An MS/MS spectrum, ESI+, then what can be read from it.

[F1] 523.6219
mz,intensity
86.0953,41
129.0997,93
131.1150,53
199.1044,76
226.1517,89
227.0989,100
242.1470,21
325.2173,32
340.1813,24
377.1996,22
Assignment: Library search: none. Formula: undetermined. Eluted at 225 s.

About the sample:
Source given for the study: food metagenome
MS platform: maXis
Preparation in this study: Ethanol extraction of food samples; C18 reversed-phase UHPLC on a Bruker maXis Impact, positive-mode LC-MS/MS.
Material: Formula (go max)
Food group: Infant_formula_NFS
Method: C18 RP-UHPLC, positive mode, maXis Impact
Extract: ethanol
Data set: GFOP - Food - Plate15 grain
